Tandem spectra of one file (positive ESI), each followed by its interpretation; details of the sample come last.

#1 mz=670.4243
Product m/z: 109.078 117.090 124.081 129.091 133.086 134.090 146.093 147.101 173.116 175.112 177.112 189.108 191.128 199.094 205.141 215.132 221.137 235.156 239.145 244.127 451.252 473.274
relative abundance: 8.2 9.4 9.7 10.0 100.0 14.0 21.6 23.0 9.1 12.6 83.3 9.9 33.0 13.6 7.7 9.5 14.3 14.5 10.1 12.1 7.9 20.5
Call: Low-mass fragments fit 133.086 C6H13O3+, 129.091 C7H13O2+. Possible markers: 133.086 (polyethylene glycol unit). RT 6.7 min.

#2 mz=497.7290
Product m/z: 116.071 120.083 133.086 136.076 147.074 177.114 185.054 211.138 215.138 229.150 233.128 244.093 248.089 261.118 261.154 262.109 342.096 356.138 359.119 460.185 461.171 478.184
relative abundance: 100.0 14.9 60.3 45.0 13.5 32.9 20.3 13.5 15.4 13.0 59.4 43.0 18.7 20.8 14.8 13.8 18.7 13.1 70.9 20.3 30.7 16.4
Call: Low-mass fragments fit 133.086 C6H13O3+, 116.071 C5H10NO2+. Possible markers: 133.086 (polyethylene glycol unit). RT 6.8 min.

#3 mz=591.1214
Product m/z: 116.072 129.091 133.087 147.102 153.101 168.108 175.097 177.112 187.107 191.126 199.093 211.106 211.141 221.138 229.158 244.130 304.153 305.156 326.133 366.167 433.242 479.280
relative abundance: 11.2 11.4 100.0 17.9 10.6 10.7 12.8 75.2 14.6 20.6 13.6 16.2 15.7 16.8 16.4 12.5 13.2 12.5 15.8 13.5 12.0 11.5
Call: Low-mass fragments fit 147.102 C7H15O3+, 133.087 C6H13O3+, 129.091 C7H13O2+. Possible markers: 133.087 (polyethylene glycol unit). RT 6.7 min.

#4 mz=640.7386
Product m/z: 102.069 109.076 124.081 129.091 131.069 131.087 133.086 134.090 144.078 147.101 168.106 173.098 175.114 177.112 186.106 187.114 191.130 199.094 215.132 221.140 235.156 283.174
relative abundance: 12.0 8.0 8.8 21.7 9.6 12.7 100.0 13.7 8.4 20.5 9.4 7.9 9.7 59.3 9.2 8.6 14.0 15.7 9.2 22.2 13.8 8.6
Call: Low-mass fragments fit 133.086 C6H13O3+, 129.091 C7H13O2+, 109.076 C6H9N2+. Possible markers: 133.086 (polyethylene glycol unit). RT 6.7 min.

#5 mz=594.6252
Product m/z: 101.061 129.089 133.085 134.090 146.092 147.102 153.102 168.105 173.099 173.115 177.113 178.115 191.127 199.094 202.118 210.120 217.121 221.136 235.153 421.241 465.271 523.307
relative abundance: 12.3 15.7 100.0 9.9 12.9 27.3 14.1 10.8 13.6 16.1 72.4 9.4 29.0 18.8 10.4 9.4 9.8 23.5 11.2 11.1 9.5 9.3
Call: Low-mass fragments fit 147.102 C7H15O3+, 146.092 C5H12N3O2+. RT 6.8 min.

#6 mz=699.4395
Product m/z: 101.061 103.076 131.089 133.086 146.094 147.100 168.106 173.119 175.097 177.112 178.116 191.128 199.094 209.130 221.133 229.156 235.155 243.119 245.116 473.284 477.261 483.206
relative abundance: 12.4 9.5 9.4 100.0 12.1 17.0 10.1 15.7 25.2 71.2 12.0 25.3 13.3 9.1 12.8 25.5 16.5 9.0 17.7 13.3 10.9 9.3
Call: Low-mass fragments fit 133.086 C6H13O3+, 103.076 C5H11O2+. Possible markers: 133.086 (polyethylene glycol unit). RT 6.7 min.

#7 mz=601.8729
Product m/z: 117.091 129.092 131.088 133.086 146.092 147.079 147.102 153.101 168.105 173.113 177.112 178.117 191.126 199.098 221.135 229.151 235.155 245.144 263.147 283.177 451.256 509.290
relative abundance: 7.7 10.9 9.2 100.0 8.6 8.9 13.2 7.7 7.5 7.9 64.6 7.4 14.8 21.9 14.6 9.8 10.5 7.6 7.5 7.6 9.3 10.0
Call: Low-mass fragments fit 147.102 C7H15O3+, 146.092 C5H12N3O2+, 133.086 C6H13O3+, 117.091 C6H13O2+. Possible markers: 133.086 (polyethylene glycol unit). RT 6.7 min.

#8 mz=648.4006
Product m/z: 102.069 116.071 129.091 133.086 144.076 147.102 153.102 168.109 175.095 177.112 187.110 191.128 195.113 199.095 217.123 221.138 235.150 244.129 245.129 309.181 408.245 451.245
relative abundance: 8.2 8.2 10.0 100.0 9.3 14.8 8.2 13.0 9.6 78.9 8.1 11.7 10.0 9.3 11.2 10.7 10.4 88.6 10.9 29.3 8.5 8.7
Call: Low-mass fragments fit 153.102 C8H13N2O+, 147.102 C7H15O3+, 144.076 C5H10N3O2+, 133.086 C6H13O3+, 129.091 C7H13O2+, 116.071 C5H10NO2+. Possible markers: 133.086 (polyethylene glycol unit). Formula candidates: C38H54N3O6+, score 0.24. RT 6.8 min.

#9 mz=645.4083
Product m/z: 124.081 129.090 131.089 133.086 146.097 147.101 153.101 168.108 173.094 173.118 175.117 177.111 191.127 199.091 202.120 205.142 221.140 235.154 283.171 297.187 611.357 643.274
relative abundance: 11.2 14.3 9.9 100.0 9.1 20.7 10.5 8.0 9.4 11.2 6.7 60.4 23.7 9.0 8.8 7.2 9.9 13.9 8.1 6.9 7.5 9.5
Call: Low-mass fragments fit 173.118 C9H17O3+, 133.086 C6H13O3+. Possible markers: 133.086 (polyethylene glycol unit). RT 6.9 min.

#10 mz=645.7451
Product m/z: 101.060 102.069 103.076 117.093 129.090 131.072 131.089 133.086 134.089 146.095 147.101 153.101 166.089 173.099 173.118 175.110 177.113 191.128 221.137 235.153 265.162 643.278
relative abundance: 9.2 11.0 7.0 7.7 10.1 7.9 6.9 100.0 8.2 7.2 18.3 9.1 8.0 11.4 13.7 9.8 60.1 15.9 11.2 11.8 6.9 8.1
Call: Low-mass fragments fit 173.118 C9H17O3+, 133.086 C6H13O3+, 101.060 C5H9O2+. Possible markers: 133.086 (polyethylene glycol unit). RT 6.9 min.

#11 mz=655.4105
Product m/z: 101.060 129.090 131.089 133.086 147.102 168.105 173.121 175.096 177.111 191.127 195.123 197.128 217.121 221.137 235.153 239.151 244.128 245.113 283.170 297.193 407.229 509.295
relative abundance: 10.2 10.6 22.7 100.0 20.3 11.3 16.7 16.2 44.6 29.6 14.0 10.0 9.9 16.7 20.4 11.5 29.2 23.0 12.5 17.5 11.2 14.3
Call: Low-mass fragments fit 147.102 C7H15O3+, 133.086 C6H13O3+, 101.060 C5H9O2+. Possible markers: 133.086 (polyethylene glycol unit). RT 6.7 min.

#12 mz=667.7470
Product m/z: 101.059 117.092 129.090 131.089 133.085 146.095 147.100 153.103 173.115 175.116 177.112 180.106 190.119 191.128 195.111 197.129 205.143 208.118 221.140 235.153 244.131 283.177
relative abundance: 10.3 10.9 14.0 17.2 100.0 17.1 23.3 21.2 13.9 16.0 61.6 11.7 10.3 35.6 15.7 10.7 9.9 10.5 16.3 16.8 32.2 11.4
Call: Low-mass fragments fit 153.103 C8H13N2O+, 101.059 C5H9O2+. RT 6.9 min.

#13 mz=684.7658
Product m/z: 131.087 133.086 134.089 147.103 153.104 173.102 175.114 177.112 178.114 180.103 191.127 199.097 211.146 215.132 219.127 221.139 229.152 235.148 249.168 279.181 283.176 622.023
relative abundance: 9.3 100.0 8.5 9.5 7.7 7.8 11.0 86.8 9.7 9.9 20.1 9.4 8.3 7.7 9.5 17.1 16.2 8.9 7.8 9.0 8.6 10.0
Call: Low-mass fragments fit 133.086 C6H13O3+. Possible markers: 133.086 (polyethylene glycol unit). RT 6.7 min.

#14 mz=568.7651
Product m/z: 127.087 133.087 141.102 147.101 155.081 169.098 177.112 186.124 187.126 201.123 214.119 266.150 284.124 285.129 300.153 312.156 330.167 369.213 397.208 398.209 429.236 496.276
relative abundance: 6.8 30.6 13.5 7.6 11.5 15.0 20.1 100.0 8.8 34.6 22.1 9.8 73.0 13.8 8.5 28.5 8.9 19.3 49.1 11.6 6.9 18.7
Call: Low-mass fragments fit 155.081 C7H11N2O2+, 141.102 C7H13N2O+. RT 6.8 min.

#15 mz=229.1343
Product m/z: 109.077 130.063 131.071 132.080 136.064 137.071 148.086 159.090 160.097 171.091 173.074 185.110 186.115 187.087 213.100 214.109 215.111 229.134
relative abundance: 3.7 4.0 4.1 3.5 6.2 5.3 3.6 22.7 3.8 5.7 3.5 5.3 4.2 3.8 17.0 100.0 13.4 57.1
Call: Ion formula probably C14H17N2O+. The call may need more than this one scan. Confidence 0.53. RT 6.8 min.
Candidates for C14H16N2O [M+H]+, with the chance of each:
Aureusimine B, CC(C)c1ncc(Cc2ccccc2)[nH]c1=O (31%)
none of these (69%)
Annotated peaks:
229.134: C14H17N2O+ (precursor)
214.109: C13H14N2O+•
137.071: C7H9N2O+ (loss of C7H8)

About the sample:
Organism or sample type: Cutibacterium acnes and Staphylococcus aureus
Acquired on: maXis
Sample: extract: methanol-water (4:1); treatment: coculture; medium: BHI with XAD16; setting: anaerobic; method: C18 reversed phase, maXis Q-TOF, ESI positive; material: culture XAD16 extract; strain: KPA171202 and JE2
Dataset: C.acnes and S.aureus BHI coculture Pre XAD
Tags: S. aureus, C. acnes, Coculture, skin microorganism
